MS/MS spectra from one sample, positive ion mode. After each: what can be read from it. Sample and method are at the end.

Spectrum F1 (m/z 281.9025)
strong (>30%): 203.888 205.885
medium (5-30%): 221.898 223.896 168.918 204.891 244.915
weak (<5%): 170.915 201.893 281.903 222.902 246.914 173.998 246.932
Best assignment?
Reads as inorganic or metal-containing ion. Eluted at 3.6 min.

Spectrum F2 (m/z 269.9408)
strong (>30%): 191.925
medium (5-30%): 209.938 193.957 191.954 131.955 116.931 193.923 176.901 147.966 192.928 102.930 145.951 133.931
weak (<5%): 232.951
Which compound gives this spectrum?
Ranked ion formulas (unconfirmed): C7H6Cl2NO4S+ 0.11. Eluted at 3.0 min.

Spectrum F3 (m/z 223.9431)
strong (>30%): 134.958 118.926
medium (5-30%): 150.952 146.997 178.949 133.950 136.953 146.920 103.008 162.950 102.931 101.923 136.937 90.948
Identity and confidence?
Reads as inorganic or metal-containing ion. Eluted at 0.5 min.

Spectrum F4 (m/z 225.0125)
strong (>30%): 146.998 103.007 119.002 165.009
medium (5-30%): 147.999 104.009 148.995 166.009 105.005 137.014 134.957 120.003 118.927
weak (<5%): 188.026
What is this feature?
Probably not a sample metabolite as such: calcium adduct ion, CaC5H13O5S+. Eluted at 2.0 min.

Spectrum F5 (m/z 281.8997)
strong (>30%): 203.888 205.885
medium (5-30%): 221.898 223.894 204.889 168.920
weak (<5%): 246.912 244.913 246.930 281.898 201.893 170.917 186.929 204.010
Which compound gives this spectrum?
Reads as inorganic or metal-containing ion. Eluted at 4.5 min.

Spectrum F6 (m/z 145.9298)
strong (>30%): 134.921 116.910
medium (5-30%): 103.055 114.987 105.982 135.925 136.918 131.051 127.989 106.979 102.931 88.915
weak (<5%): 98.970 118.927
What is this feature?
Reads as inorganic or metal-containing ion. Eluted at 4.3 min.

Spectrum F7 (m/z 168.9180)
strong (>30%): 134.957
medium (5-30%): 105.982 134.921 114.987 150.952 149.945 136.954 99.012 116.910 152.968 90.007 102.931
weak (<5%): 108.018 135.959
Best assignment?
Reads as inorganic or metal-containing ion. Eluted at 3.5 min.

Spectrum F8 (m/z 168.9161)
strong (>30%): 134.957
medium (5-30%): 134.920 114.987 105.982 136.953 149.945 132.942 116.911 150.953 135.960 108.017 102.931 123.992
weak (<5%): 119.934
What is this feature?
Reads as inorganic or metal-containing ion. Eluted at 4.5 min.

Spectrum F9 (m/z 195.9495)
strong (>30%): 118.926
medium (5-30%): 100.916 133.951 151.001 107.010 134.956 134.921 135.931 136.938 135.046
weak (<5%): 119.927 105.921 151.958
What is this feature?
Reads as inorganic or metal-containing ion. Eluted at 0.8 min.

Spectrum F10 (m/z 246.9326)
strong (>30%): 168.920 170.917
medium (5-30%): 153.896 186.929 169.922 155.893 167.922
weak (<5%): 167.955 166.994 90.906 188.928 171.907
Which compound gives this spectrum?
Reads as inorganic or metal-containing ion. Eluted at 0.5 min.

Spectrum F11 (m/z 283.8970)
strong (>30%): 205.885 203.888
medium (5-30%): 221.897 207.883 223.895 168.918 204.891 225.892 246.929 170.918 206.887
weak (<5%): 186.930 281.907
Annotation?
Reads as inorganic or metal-containing ion. Eluted at 4.2 min.

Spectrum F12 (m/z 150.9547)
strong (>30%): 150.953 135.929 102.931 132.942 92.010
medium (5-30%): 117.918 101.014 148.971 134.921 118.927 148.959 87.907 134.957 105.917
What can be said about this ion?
Reads as inorganic or metal-containing ion. Eluted at 3.1 min.

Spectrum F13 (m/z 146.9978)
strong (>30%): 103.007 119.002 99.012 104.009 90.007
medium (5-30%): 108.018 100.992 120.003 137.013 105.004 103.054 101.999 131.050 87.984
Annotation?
Probably not a sample metabolite as such: magnesium adduct ion, MgC3H7O3S+. Eluted at 2.0 min.

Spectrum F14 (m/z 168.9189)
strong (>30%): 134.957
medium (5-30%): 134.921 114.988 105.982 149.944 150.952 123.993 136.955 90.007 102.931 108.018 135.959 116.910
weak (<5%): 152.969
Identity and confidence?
Reads as inorganic or metal-containing ion. Eluted at 4.6 min.

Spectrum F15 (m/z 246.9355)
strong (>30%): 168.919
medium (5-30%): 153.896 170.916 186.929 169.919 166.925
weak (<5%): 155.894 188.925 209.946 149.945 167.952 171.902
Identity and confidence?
Reads as inorganic or metal-containing ion. Eluted at 4.9 min.

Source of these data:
Species: Nostoc calcicola
Acquired on: impact
Preparation in this study: Cyanobacterial extracts fractionated by activity-guided chromatography; bioactive fractions analysed by LC-HRMS/MS (Bruker impact QTOF) and GNPS dereplication.
Sample metadata: fraction: BB3
Project: Fractionation of strain 142 and 5
Accession: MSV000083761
